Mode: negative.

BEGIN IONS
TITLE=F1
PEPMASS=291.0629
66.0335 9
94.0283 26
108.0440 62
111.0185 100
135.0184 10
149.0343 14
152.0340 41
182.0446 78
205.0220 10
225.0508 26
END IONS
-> The ion is C10H12FN2O7-.

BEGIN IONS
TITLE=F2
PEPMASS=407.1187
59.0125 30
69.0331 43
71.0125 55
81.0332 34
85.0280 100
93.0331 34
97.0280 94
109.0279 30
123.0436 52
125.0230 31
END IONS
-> The ion is C16H23O12-. This scan alone may not settle the call.

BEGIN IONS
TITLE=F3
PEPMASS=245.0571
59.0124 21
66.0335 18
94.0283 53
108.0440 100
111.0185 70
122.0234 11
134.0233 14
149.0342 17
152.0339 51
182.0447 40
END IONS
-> [M-H]- of C9H11FN2O5; best candidate, uncertain: 2'-Deoxy-2'-fluoro-L-uridine, O=c1ccn(C2OC(CO)C(O)C2F)c(=O)[nH]1.

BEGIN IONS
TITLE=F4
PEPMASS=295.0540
66.0334 83
116.0302 100
158.9775 41
162.0164 61
179.0089 46
180.0266 90 C9H4F2NO-
204.0266 28
222.0380 32 C8H7F3NO3- loss of C2H3NO2
252.0482 34 C9H9F3NO4- loss of HNCO
295.0544 75 C10H10F3N2O5- precursor
END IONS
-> C10H11F3N2O5, seen as [M-H]-; assigned to Trifluridine, O=c1[nH]c(=O)n(C2CC(O)C(CO)O2)cc1C(F)(F)F. Class: Pyrimidine nucleosides.
Ranked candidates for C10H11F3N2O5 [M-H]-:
  100% Trifluridine, O=c1[nH]c(=O)n(C2CC(O)C(CO)O2)cc1C(F)(F)F
  0% not listed

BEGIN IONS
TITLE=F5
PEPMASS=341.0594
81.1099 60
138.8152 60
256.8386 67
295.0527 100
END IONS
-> Best ion formula, uncertain: C19H14ClO4-. Some main peaks are unassigned, so the spectrum may be mixed.

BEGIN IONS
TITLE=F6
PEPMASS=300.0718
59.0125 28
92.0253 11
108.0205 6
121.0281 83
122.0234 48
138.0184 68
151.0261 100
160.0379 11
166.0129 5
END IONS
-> The ion is C12H14NO8-. This ion alone may not settle the call.

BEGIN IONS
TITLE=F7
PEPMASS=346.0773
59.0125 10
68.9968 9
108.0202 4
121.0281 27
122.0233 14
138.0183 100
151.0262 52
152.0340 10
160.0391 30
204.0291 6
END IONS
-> Likely formula C12H15NO8 ([M+HCOO]-, ion C13H16NO10-).

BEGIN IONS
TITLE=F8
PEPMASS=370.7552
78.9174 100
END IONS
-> The ion is C7H2Br3O3-. This scan alone may not settle the call.

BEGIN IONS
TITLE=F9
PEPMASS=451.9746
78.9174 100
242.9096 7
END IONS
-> The ion is C15H16BrClNO8-. This ion alone may not settle the call.

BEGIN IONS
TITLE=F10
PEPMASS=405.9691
78.9174 47
221.9553 3
242.9084 100 C8H3BrClNO-•
243.9163 16 C8H4BrClNO-
249.9503 12 C10H5BrNO2-
255.9164 3
269.9323 3
285.9271 14 C10H6BrClNO2-
297.9270 6 C11H6BrClNO2-
END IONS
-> Likely formula C14H15BrClNO6 ([M-H]-, ion C14H14BrClNO6-).
Ranked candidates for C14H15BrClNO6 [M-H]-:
  30% X-Gal, OCC1OC(Oc2c[nH]c3ccc(Br)c(Cl)c23)C(O)C(O)C1O
  9% OCC1OC(Oc2c[nH]c3cc(Cl)c(Br)cc23)C(O)C(O)C1O
  9% OCC1OC(Oc2c(Cl)[nH]c3ccc(Br)cc23)C(O)C(O)C1O
  7% OCC(O)C1OC(Oc2c[nH]c3ccc(Br)c(Cl)c23)C(O)C1O
  6% OC1C(O)C(O)C(Oc2c[nH]c3ccc(Br)c(Cl)c23)C(O)C1O
  39% not listed

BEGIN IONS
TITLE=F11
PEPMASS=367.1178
94.9237 14
102.9549 2
104.9523 3
173.1852 2
225.1331 2
297.0400 15 C16H9O6- loss of C5H10
309.0398 21 C17H9O6- loss of C4H10
336.8768 2
352.0945 44 C20H16O6-•
367.1181 100 C21H19O6- precursor
END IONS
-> [M-H]- of C21H20O6; a weak lead is Icaritin, COc1ccc(-c2oc3c(CC=C(C)C)c(O)cc(O)c3c(=O)c2O)cc1 or something close to it.
